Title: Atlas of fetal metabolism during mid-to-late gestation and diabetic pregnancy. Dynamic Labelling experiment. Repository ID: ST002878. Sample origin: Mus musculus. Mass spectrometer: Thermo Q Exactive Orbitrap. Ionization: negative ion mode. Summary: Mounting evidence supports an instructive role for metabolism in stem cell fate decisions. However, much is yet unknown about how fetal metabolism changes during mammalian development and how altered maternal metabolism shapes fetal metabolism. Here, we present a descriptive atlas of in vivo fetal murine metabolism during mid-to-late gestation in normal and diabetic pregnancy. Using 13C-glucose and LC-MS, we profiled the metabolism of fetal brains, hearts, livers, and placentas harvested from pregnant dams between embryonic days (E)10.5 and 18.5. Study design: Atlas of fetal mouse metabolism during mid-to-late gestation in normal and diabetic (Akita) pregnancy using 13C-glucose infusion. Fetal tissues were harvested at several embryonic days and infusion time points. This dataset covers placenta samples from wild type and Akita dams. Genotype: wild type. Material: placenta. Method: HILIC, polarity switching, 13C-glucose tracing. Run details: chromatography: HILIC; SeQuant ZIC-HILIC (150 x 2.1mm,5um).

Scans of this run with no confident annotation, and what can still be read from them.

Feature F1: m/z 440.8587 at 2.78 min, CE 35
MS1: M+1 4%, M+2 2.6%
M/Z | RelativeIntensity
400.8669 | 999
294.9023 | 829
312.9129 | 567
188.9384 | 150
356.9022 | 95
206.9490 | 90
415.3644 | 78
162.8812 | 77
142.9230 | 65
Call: Reads as inorganic or metal-containing ion.

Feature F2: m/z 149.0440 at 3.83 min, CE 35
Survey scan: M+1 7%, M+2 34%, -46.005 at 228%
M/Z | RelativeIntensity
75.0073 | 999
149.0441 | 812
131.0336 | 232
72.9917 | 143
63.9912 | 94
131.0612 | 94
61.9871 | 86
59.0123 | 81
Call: Neutral losses: H2O to 131.0336.

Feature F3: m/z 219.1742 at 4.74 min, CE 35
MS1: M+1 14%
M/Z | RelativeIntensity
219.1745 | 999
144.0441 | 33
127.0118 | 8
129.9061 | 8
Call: Tentative composition C15H23O-.

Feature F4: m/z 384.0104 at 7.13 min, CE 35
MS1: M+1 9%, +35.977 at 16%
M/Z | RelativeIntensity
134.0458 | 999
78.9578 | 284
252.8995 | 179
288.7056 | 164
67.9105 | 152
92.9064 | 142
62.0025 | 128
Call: [M-H]- of C8H13N5O9P2; best candidate, uncertain: Nc1nc2c(ncn2COCCOP(=O)(O)OP(=O)(O)O)c(=O)[nH]1.

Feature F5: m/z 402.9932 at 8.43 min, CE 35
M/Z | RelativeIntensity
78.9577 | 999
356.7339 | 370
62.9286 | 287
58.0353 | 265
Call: Tentative composition C9H13N2O12P2-.

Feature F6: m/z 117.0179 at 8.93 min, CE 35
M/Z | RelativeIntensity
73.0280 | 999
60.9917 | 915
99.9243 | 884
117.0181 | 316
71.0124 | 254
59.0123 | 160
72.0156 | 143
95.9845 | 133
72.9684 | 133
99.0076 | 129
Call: Neutral losses: CO2 to 73.0280. The spectrum may be mixed.

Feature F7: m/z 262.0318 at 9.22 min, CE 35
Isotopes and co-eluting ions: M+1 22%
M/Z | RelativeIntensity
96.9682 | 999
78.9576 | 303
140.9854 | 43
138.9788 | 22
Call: Reads as inorganic or metal-containing ion.

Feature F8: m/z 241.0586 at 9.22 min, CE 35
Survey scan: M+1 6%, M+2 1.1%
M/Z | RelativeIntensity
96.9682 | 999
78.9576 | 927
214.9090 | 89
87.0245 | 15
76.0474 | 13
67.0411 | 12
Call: C6H14N2O6P-; most likely C6H15N2O6P as [M-H]-. No structure assigned.

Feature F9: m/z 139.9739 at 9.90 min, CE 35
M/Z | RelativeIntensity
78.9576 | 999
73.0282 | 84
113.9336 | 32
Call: Reads as inorganic or metal-containing ion. The spectrum may be mixed.

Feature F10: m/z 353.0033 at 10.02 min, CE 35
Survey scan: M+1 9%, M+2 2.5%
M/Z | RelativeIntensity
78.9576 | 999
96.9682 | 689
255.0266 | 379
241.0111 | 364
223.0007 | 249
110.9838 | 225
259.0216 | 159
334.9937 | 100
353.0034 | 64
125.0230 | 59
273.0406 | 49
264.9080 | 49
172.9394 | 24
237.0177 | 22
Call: Neutral losses: H2O to 334.9937, H3PO4 to 255.0266.

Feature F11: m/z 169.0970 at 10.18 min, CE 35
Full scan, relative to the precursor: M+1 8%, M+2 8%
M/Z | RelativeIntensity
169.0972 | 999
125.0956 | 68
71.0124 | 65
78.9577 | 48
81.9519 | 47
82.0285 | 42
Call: Tentative composition C8H13N2O2-. This spectrum alone may not be enough to confirm it.

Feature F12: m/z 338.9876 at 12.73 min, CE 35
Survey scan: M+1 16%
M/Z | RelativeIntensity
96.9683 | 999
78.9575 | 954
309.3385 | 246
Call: C6H13O12P2-; most likely C6H14O12P2 as [M-H]-. No structure assigned.

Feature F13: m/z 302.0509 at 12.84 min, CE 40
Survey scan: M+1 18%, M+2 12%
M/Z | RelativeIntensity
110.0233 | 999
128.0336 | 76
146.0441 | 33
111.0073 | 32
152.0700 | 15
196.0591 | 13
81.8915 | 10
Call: Composition C11H12NO9-; not identified further. This ion alone may not settle the call.

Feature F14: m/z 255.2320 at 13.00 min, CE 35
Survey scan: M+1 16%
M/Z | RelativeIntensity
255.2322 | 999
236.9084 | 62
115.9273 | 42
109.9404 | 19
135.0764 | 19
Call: Composition C16H31O2-; not identified further.

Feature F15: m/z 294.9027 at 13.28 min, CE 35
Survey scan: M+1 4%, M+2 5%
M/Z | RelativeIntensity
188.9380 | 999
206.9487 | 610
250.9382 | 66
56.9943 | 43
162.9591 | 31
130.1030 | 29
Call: Reads as inorganic or metal-containing ion.

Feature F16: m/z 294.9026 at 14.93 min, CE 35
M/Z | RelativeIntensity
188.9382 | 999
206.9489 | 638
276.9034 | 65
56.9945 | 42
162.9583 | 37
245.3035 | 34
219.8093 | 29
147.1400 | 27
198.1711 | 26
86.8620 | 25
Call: Reads as inorganic or metal-containing ion.

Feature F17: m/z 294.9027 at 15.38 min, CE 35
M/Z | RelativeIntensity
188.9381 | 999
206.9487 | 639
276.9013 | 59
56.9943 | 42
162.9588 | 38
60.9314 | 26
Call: Reads as inorganic or metal-containing ion.

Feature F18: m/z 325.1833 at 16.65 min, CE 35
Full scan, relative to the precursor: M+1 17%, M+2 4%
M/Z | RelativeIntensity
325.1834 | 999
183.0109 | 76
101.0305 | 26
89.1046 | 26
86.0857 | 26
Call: Tentative composition C18H29O3S-.

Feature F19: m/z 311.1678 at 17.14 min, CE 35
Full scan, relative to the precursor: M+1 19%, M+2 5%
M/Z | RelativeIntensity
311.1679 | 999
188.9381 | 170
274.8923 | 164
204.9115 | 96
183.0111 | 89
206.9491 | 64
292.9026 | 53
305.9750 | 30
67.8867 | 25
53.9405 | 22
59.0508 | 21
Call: C17H27O3S-; most likely C17H28O3S as [M-H]-. No structure assigned.

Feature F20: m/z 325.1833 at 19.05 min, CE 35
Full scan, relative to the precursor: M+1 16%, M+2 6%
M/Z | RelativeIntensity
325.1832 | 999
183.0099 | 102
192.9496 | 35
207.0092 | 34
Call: Tentative composition C18H29O3S-.

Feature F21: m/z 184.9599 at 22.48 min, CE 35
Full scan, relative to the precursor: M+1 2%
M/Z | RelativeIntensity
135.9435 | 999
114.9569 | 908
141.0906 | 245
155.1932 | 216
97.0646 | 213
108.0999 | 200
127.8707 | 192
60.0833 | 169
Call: Reads as inorganic or metal-containing ion.

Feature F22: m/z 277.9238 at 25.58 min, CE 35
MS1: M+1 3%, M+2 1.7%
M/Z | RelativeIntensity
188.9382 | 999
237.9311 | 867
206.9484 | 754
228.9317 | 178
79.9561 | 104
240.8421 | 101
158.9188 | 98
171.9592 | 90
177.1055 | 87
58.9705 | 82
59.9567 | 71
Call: Reads as inorganic or metal-containing ion.

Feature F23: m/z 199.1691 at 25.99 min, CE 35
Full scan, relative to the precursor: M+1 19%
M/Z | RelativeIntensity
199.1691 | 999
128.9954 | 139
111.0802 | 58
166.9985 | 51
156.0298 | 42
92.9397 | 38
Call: Tentative composition C12H23O2-.
